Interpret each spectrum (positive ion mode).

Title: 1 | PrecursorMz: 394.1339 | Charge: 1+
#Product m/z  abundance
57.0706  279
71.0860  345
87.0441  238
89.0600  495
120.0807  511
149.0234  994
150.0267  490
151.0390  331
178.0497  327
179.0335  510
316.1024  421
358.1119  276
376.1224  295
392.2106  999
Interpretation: Likely formula C15H23NO11 ([M+H]+, ion C15H24NO11+). Estimated probability 0.95. Observed at 4.7 min.
Annotated peaks: 316.1024 = C13H18NO8+ (C2H6O3 lost); 179.0335 = C9H7O4+; 178.0497 = C9H8NO3+; 151.0390 = C8H7O3+; 149.0234 = C8H5O3+; 120.0807 = C8H10N+; 89.0600 = C4H9O2+; 87.0441 = C4H7O2+; 71.0860 = C5H11+; 57.0706 = C4H9+

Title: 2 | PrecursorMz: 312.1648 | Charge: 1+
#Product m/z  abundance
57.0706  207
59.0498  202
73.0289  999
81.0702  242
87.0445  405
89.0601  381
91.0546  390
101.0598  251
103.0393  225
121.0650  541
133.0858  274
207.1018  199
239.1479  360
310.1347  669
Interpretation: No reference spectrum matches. Formula: undetermined. By mass alone: 133.0858 C6H13O3+, 121.0650 C8H9O+, 103.0393 C4H7O3+, 101.0598 C5H9O2+, 91.0546 C7H7+, 89.0601 C4H9O2+, 87.0445 C4H7O2+, 81.0702 C6H9+, 73.0289 C3H5O2+, 59.0498 C3H7O+. Often a marker: 133.0858 (polyethylene glycol unit), 91.0546 (benzyl or tropylium), 89.0601 (polyethylene glycol unit); isomers are possible. Observed at 4.9 min.

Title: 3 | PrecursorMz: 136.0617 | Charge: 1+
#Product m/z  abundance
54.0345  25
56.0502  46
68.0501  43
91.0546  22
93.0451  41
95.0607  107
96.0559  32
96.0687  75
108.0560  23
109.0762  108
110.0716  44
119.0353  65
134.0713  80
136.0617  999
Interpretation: Ion formula C5H6N5+; adduct and structure open. Observed at 4.7 min.

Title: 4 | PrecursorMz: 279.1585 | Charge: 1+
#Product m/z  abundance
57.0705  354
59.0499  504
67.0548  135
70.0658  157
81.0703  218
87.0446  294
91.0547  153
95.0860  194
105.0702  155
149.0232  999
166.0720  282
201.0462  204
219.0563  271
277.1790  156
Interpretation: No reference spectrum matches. Formula: undetermined. By mass alone: 105.0702 C8H9+, 95.0860 C7H11+, 91.0547 C7H7+, 87.0446 C4H7O2+, 81.0703 C6H9+, 70.0658 C4H8N+, 67.0548 C5H7+, 59.0499 C3H7O+, 57.0705 C4H9+. Often a marker: 91.0547 (benzyl or tropylium), 70.0658 (proline immonium); isomers are possible. Observed at 4.8 min.

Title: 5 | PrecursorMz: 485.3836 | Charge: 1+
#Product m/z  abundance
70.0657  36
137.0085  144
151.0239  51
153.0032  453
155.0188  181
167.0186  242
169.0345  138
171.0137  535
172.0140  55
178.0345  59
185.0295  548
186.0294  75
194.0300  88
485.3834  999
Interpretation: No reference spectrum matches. Formula: undetermined. By mass alone: 70.0657 C4H8N+. Observed at 4.6 min.

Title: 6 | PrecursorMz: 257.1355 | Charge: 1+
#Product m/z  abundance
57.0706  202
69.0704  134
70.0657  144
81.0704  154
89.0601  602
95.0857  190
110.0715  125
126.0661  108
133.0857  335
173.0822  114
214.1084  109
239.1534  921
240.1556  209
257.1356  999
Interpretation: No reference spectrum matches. Formula: undetermined. By mass alone: 126.0661 C5H8N3O+, 110.0715 C5H8N3+, 95.0857 C7H11+, 89.0601 C4H9O2+, 81.0704 C6H9+, 69.0704 C5H9+, 57.0706 C4H9+. Often a marker: 89.0601 (polyethylene glycol unit); isomers are possible. Observed at 4.6 min.

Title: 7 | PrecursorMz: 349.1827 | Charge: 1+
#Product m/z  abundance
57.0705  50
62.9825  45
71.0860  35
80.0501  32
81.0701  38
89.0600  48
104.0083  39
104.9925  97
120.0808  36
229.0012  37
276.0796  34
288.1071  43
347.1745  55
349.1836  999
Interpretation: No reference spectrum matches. Formula: undetermined. By mass alone: 120.0808 C8H10N+, 89.0600 C4H9O2+, 81.0701 C6H9+, 80.0501 C5H6N+, 71.0860 C5H11+, 57.0705 C4H9+. Often a marker: 120.0808 (phenylalanine immonium), 89.0600 (polyethylene glycol unit); isomers are possible. Observed at 4.9 min.

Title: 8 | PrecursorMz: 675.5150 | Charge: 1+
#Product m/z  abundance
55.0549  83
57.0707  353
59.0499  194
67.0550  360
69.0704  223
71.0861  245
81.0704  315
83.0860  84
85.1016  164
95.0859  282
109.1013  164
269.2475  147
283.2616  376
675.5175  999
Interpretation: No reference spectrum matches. Formula: undetermined. By mass alone: 109.1013 C8H13+, 95.0859 C7H11+, 85.1016 C6H13+, 83.0860 C6H11+, 81.0704 C6H9+, 71.0861 C5H11+, 69.0704 C5H9+, 55.0549 C4H7+. Observed at 4.9 min.

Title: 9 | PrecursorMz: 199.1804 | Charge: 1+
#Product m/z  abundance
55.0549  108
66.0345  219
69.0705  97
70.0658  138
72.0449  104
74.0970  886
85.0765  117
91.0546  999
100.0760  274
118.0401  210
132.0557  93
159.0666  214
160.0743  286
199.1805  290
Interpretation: Ion formula probably C11H23N2O+. This spectrum alone may not be enough to confirm it. Estimated probability 0.83. Observed at 5.0 min.
Possible structures for C11H22N2O [M+H]+ (probability): 30% 3-cyclohexyl-1,1-diethylurea, CCN(CC)C(=O)NC1CCCCC1; 4% 3-(cyclopentylmethyl)-1,1-diethylurea, CCN(CC)C(=O)NCC1CCCC1; 66% not listed
Annotated peaks: 199.1805 = C11H23N2O+ precursor; 100.0760 = C5H10NO+ (C6H13N lost); 91.0546 = C7H7+; 85.0765 = C4H9N2+; 74.0970 = C4H12N+; 72.0449 = C3H6NO+; 70.0658 = C4H8N+; 69.0705 = C5H9+; 66.0345 = C4H4N+; 55.0549 = C4H7+

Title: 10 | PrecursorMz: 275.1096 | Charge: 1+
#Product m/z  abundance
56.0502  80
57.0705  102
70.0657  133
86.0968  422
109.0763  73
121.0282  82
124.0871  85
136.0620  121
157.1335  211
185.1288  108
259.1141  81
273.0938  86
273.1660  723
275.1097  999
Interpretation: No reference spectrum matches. Formula: undetermined. By mass alone: 136.0620 C5H6N5+, 70.0657 C4H8N+, 57.0705 C4H9+, 56.0502 C3H6N+. Often a marker: 136.0620 (protonated adenine), 70.0657 (proline immonium); isomers are possible. Observed at 4.8 min.

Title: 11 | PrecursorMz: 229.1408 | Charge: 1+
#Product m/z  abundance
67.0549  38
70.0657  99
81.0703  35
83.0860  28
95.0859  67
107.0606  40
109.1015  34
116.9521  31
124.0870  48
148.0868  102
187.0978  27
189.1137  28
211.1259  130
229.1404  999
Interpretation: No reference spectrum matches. Formula: undetermined. By mass alone: 148.0868 C8H10N3+, 124.0870 C6H10N3+, 107.0606 C6H7N2+. Observed at 5.0 min.

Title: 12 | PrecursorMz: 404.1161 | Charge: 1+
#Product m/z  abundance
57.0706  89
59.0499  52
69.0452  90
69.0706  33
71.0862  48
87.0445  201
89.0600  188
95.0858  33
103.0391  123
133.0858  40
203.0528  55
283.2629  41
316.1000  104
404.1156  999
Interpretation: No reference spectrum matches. Ranked ion formulas (unconfirmed): C14H23NNaO11+ (score 0.55, explains 80%); C20H22NO6S+ (score 0.39, explains 80%). Top candidate: [M+Na]+ of C14H23NO11. Assuming C14H23NNaO11+: peaks explained: 316.1000 C11H19NNaO8+, 203.0528 C6H12NaO6+, 133.0858 C6H13O3+, 103.0391 C4H7O3+, 95.0858 C7H11+, 89.0600 C4H9O2+, 87.0445 C4H7O2+, 71.0862 C5H11+, 69.0706 C5H9+, 59.0499 C3H7O+, 57.0706 C4H9+. Observed at 4.7 min.

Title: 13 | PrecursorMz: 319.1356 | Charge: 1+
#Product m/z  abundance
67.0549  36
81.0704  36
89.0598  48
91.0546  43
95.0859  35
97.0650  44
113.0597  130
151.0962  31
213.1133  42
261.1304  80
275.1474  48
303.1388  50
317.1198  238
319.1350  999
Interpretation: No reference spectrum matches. Formula: undetermined. Precursor loses CO2 to 275.1474. By mass alone: 113.0597 C6H9O2+, 97.0650 C6H9O+, 95.0859 C7H11+, 91.0546 C7H7+, 89.0598 C4H9O2+, 81.0704 C6H9+, 67.0549 C5H7+. Often a marker: 91.0546 (benzyl or tropylium), 89.0598 (polyethylene glycol unit); isomers are possible. Observed at 4.7 min.

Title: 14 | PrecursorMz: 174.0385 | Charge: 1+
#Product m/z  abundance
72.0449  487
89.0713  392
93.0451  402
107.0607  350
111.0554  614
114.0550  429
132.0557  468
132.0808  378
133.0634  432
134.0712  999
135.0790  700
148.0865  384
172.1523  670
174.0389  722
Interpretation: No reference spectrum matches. Formula: undetermined. By mass alone: 114.0550 C5H8NO2+, 111.0554 C5H7N2O+, 107.0607 C6H7N2+, 72.0449 C3H6NO+. Observed at 4.6 min.

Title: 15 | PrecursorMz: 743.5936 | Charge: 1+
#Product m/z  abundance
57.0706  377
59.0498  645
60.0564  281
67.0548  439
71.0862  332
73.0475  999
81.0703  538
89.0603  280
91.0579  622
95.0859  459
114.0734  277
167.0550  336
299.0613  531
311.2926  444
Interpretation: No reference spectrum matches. Formula: undetermined. By mass alone: 95.0859 C7H11+, 89.0603 C4H9O2+, 81.0703 C6H9+, 71.0862 C5H11+, 67.0548 C5H7+, 59.0498 C3H7O+, 57.0706 C4H9+. Often a marker: 89.0603 (polyethylene glycol unit); isomers are possible. Observed at 4.5 min.

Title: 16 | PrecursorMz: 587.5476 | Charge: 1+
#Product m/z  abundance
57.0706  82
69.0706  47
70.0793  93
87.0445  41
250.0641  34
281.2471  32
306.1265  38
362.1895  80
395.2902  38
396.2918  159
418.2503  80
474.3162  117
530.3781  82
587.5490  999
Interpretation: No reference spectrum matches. Formula: undetermined. By mass alone: 87.0445 C4H7O2+, 69.0706 C5H9+, 57.0706 C4H9+. Observed at 4.8 min.

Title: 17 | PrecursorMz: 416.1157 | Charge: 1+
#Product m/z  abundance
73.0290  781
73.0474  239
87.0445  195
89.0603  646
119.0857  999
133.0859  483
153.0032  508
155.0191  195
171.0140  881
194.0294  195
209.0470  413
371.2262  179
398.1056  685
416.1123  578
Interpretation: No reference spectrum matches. Ranked ion formulas (unconfirmed): C15H23NNaO11+ (score 0.88, explains 89%). Top candidate: [M+Na]+ of C15H23NO11. Assuming C15H23NNaO11+: assigned ions: 398.1056 C15H21NNaO10+, 194.0294 C5H8NO7+, 171.0140 C3H7O8+, 155.0191 C3H7O7+, 153.0032 C3H5O7+, 133.0859 C6H13O3+, 119.0857 C9H11+, 89.0603 C4H9O2+, 87.0445 C4H7O2+, 73.0290 C3H5O2+. Precursor loses H2O to 398.1056. Observed at 4.5 min.

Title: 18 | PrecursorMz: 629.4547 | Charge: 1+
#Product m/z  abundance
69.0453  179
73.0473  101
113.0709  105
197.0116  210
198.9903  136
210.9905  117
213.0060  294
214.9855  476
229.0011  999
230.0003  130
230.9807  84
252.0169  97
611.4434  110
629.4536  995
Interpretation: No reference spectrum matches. Formula: undetermined. By mass alone: 113.0709 C5H9N2O+, 69.0453 C3H5N2+. Observed at 4.7 min.

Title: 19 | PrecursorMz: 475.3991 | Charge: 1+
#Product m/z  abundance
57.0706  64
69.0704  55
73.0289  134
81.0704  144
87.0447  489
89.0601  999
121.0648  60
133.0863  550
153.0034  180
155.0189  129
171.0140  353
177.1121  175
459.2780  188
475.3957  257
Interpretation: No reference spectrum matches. Ranked ion formulas (unconfirmed): C27H55O6+ (score 0.61, explains 68%). Top candidate: [M+H]+ of C27H54O6. Assuming C27H55O6+: fragments: 121.0648 C8H9O+, 87.0447 C4H7O2+, 81.0704 C6H9+, 73.0289 C3H5O2+, 69.0704 C5H9+, 57.0706 C4H9+. Observed at 4.5 min.

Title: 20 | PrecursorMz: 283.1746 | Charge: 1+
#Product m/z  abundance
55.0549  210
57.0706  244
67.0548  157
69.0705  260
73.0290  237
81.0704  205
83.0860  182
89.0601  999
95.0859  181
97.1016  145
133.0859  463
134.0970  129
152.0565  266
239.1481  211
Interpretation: [M+H]+ of C12H26O7; probably Hexaethylene glycol, OCCOCCOCCOCCOCCOCCO or a near isomer. Estimated probability 0.89. Observed at 4.6 min.
Possible structures for C12H26O7 [M+H]+ (probability): 45% Hexaethylene glycol, OCCOCCOCCOCCOCCOCCO; 55% not listed
Annotated peaks: 133.0859 = C6H13O3+; 97.1016 = C7H13+; 95.0859 = C7H11+; 89.0601 = C4H9O2+; 83.0860 = C6H11+; 81.0704 = C6H9+; 73.0290 = C3H5O2+; 69.0705 = C5H9+; 67.0548 = C5H7+; 57.0706 = C4H9+; 55.0549 = C4H7+

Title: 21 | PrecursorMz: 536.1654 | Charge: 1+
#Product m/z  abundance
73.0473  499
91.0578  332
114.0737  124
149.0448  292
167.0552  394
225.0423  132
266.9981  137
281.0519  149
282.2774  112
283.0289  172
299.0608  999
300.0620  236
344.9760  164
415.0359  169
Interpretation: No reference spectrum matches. Formula: undetermined. By mass alone: 149.0448 C5H9O5+. Observed at 4.8 min.

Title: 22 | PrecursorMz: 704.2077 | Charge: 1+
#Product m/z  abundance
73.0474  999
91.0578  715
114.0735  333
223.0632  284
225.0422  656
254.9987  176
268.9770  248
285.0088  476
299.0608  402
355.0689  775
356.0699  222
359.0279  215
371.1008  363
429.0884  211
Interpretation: Likely siloxane background ion. Estimated probability 0.95. Observed at 4.6 min.

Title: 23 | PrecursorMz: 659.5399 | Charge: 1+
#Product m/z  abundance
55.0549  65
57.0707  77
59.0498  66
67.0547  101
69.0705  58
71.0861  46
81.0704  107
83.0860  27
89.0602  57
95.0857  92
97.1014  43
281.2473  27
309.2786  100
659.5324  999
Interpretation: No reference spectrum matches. Formula: undetermined. By mass alone: 97.1014 C7H13+, 95.0857 C7H11+, 89.0602 C4H9O2+, 83.0860 C6H11+, 81.0704 C6H9+, 71.0861 C5H11+, 69.0705 C5H9+, 67.0547 C5H7+, 59.0498 C3H7O+, 55.0549 C4H7+. Often a marker: 89.0602 (polyethylene glycol unit); isomers are possible. Observed at 4.6 min.

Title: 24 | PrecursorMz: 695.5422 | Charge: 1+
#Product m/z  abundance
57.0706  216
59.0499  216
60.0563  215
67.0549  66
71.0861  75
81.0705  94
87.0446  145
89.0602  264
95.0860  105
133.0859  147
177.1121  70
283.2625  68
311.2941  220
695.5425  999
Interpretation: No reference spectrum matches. Formula: undetermined. By mass alone: 133.0859 C6H13O3+, 95.0860 C7H11+, 89.0602 C4H9O2+, 87.0446 C4H7O2+, 81.0705 C6H9+, 71.0861 C5H11+, 67.0549 C5H7+. Often a marker: 133.0859 (polyethylene glycol unit), 89.0602 (polyethylene glycol unit); isomers are possible. Observed at 4.5 min.

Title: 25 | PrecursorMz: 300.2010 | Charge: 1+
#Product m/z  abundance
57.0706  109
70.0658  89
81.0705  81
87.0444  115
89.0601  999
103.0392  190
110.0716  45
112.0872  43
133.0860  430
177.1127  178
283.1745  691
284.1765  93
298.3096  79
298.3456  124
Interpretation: [M+NH4]+ of C12H26O7; probably Hexaethylene glycol, OCCOCCOCCOCCOCCOCCO or a near isomer. Estimated probability 0.78. Observed at 5.0 min.
Possible structures for C12H26O7 [M+NH4]+ (probability): 46% Hexaethylene glycol, OCCOCCOCCOCCOCCOCCO; 54% not listed
Annotated peaks: 283.1745 = C12H27O7+ (NH3 lost); 133.0860 = C6H13O3+; 103.0392 = C4H7O3+; 89.0601 = C4H9O2+; 87.0444 = C4H7O2+; 81.0705 = C6H9+; 57.0706 = C4H9+

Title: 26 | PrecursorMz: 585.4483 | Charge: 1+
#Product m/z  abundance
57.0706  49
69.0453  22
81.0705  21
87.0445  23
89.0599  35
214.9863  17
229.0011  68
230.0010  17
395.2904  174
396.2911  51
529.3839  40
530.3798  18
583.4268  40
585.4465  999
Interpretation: Ion formula C35H62NaO5+; adduct and structure open. Another ion of the same compound would help confirm this. Observed at 4.6 min.

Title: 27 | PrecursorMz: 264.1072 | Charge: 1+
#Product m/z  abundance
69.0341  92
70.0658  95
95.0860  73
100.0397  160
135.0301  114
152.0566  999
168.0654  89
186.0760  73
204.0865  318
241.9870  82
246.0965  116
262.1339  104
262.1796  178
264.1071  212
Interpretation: Ion formula probably C10H18NO7+. This spectrum alone may not be enough to confirm it. Observed at 4.7 min.

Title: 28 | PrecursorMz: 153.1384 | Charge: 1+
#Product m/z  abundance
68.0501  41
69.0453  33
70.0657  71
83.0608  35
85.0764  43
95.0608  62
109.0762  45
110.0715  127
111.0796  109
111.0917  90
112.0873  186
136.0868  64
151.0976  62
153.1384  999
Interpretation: Ion formula C9H17N2+; adduct and structure open. Observed at 4.8 min.

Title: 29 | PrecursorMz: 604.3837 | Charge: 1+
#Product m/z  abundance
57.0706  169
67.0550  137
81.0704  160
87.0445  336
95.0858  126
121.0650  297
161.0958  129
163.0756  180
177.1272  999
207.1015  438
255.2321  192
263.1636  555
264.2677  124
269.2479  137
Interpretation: [M+NH4]+ of C34H50O8; best candidate, uncertain: Cc1cc(CCC(=O)OCCOCCOCCOC(=O)CCc2cc(C)c(O)c(C(C)(C)C)c2)cc(C(C)(C)C)c1O. Estimated probability 0.56. Observed at 4.7 min.
Possible structures for C34H50O8 [M+NH4]+ (probability): 56% Cc1cc(CCC(=O)OCCOCCOCCOC(=O)CCc2cc(C)c(O)c(C(C)(C)C)c2)cc(C(C)(C)C)c1O; 44% not listed
Annotated peaks: 269.2479 = C17H33O2+; 263.1636 = C16H23O3+; 255.2321 = C16H31O2+; 207.1015 = C12H15O3+; 177.1272 = C12H17O+; 163.0756 = C10H11O2+; 161.0958 = C11H13O+; 121.0650 = C8H9O+; 95.0858 = C7H11+; 87.0445 = C4H7O2+; 81.0704 = C6H9+; 67.0550 = C5H7+; 57.0706 = C4H9+

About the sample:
Instrument: Q Exactive
Study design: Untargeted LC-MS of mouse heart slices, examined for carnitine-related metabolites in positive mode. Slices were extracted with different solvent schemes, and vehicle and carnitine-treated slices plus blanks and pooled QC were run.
Run details: run type: blank; method: C8 column, positive mode, Q Exactive
Study: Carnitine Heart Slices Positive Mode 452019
